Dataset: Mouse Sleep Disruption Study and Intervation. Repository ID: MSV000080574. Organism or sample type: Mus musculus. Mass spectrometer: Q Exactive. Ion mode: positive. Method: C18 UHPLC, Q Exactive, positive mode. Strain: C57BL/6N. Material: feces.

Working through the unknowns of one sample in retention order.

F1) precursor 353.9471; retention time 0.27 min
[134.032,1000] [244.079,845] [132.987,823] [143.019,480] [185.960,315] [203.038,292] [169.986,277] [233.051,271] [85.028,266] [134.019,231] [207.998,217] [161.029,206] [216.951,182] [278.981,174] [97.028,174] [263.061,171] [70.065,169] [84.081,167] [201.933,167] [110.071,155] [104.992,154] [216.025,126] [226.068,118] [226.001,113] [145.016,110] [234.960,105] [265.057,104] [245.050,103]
Low-mass fragments fit 85.028 C4H5O2+, 84.081 C5H10N+, 70.065 C4H8N+. Formula: undetermined. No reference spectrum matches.

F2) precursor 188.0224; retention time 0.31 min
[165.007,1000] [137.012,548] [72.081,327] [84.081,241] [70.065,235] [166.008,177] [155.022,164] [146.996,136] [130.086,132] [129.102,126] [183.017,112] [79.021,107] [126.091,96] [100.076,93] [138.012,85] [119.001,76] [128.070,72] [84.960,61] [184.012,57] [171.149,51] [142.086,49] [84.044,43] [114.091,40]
Formula: undetermined. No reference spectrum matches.

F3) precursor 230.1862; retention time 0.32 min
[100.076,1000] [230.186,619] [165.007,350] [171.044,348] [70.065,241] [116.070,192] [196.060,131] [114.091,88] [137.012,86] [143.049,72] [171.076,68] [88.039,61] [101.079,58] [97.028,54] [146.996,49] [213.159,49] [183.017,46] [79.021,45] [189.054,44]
Ion formula probably C11H24N3O2+. Confidence 0.55.
Peak assignments: 70.065 = C4H8N+; 88.039 = C3H6NO2+; 97.028 = C5H5O2+; 100.076 = C5H10NO+; 114.091 = C6H12NO+; 116.070 = C5H10NO2+; 213.159 = C11H21N2O2+; 230.186 = C11H24N3O2+ (precursor)

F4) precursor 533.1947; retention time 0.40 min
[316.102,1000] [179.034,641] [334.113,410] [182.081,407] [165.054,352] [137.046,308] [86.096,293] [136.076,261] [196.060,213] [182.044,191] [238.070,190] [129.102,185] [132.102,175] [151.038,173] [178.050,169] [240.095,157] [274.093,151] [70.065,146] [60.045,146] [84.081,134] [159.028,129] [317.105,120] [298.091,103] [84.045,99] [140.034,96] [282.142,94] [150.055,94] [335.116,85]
Likely formula C20H34N2O13 ([M+Na]+, ion C20H34N2NaO13+). This ion alone may not settle the call. Confidence 0.75.
Peak assignments: 60.045 = C2H6NO+; 70.065 = C4H8N+; 84.045 = C4H6NO+; 84.081 = C5H10N+; 86.096 = C5H12N+; 129.102 = C6H13N2O+; 132.102 = C6H14NO2+; 136.076 = C8H10NO+; 140.034 = C6H6NO3+; 150.055 = C8H8NO2+; 151.038 = C8H7O3+; 159.028 = C6H7O5+; 165.054 = C9H9O3+; 178.050 = C9H8NO3+; 179.034 = C9H7O4+; 182.044 = C8H8NO4+; 182.081 = C9H12NO3+; 196.060 = C9H10NO4+; 238.070 = C11H12NO5+; 274.093 = C11H16NO7+

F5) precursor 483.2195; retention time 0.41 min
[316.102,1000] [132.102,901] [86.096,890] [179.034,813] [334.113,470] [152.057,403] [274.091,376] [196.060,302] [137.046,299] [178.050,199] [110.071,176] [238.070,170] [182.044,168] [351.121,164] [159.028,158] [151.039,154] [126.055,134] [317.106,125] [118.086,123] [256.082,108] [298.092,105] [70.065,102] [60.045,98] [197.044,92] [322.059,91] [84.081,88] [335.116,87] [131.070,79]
Low-mass fragments fit 118.086 C5H12NO2+, 86.096 C5H12N+, 84.081 C5H10N+, 70.065 C4H8N+, 60.045 C2H6NO+. Formula: undetermined. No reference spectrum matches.

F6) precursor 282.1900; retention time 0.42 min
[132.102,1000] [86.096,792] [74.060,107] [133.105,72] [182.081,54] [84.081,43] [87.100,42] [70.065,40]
Low-mass fragments fit 86.096 C5H12N+, 74.060 C3H8NO+. Tentative formulas, best first: C12H28NO6+ (score 0.45, explains 70%). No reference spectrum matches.

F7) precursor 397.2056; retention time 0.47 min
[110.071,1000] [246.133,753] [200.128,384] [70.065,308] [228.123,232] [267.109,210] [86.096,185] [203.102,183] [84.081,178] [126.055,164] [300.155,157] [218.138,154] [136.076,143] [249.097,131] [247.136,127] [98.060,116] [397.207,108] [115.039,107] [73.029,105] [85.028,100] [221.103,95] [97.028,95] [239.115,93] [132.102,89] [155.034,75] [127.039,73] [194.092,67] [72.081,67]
Low-mass fragments fit 115.039 C5H7O3+, 86.096 C5H12N+, 85.028 C4H5O2+, 84.081 C5H10N+, 73.029 C3H5O2+, 72.081 C4H10N+, 70.065 C4H8N+. Formula: undetermined. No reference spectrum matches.

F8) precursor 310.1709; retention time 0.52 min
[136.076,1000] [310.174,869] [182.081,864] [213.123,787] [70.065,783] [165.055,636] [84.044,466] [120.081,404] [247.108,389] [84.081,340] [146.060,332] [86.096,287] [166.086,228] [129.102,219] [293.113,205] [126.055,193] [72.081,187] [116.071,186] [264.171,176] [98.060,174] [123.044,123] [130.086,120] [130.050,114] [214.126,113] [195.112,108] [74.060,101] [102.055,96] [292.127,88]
Likely formula C13H25N3O4 ([M+Na]+, ion C13H25N3NaO4+). Confidence 0.73.
Peak assignments: 70.065 = C4H8N+; 72.081 = C4H10N+; 74.060 = C3H8NO+; 84.044 = C4H6NO+; 84.081 = C5H10N+; 86.096 = C5H12N+; 98.060 = C5H8NO+; 102.055 = C4H8NO2+; 116.071 = C5H10NO2+; 120.081 = C8H10N+; 123.044 = C7H7O2+; 126.055 = C6H8NO2+; 129.102 = C6H13N2O+; 130.050 = C5H8NO3+; 130.086 = C6H12NO2+; 136.076 = C8H10NO+; 146.060 = C9H8NO+; 165.055 = C9H9O3+; 166.086 = C9H12NO2+; 182.081 = C9H12NO3+; 195.112 = C10H15N2O2+; 213.123 = C10H17N2O3+; 310.174 = C13H25N3NaO4+ (precursor)
